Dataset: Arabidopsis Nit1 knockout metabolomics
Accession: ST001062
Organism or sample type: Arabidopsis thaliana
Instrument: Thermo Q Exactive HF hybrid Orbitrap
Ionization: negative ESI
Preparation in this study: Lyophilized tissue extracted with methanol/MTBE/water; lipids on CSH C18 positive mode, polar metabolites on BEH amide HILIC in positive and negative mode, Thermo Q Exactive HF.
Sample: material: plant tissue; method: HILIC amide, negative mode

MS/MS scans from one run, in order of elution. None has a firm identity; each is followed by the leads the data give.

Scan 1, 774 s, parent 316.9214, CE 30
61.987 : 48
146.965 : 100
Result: Likely salt cluster ion: N4O12Na3-. (p = 0.89)

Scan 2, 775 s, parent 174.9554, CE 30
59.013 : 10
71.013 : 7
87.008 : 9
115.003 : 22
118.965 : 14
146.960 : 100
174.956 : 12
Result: Reads as inorganic or metal-containing ion. (p = 0.80)

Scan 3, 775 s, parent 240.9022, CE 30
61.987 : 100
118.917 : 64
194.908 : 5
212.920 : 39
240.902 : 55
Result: Reads as inorganic or metal-containing ion. (p = 0.80)

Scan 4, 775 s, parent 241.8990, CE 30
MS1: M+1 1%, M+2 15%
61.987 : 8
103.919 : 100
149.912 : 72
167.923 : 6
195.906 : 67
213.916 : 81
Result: Reads as inorganic or metal-containing ion. (p = 0.80)

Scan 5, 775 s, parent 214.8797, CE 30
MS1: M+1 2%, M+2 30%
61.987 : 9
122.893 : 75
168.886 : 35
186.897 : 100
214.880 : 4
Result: Reads as inorganic or metal-containing ion. (p = 0.80)

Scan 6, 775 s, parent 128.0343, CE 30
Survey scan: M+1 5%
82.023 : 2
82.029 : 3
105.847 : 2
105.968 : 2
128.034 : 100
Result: Ion formula probably C5H6NO3-. A better scan would help confirm this.

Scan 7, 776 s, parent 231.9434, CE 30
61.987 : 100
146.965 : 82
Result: Reads as inorganic or metal-containing ion. (p = 0.80)

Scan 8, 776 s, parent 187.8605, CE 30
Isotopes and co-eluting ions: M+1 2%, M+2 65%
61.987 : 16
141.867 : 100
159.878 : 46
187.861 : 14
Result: Reads as inorganic or metal-containing ion. (p = 0.80)

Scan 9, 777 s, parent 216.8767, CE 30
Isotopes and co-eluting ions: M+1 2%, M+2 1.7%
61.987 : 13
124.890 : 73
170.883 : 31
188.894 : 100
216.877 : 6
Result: Reads as inorganic or metal-containing ion. (p = 0.80)

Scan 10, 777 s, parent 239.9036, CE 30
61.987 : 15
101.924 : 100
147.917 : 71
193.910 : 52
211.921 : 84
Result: Reads as inorganic or metal-containing ion. (p = 0.80)

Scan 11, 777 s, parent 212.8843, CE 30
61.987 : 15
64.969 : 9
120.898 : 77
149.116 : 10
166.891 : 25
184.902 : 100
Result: Reads as inorganic or metal-containing ion. (p = 0.80)

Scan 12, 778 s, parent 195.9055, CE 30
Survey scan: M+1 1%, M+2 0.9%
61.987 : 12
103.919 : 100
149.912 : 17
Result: Reads as inorganic or metal-containing ion. (p = 0.80)

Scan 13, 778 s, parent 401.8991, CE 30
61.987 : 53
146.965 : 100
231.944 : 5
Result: Likely salt cluster ion: N5O15Na4-. (p = 0.97)

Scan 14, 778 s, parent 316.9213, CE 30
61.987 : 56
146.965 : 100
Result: Reads as inorganic or metal-containing ion. (p = 0.65)

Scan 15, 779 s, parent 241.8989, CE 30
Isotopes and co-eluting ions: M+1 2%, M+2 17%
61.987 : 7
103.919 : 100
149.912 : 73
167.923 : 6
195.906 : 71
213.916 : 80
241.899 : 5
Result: Reads as inorganic or metal-containing ion. (p = 0.80)

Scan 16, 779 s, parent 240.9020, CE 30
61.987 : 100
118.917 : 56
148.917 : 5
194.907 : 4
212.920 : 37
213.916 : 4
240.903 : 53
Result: Reads as inorganic or metal-containing ion. (p = 0.80)
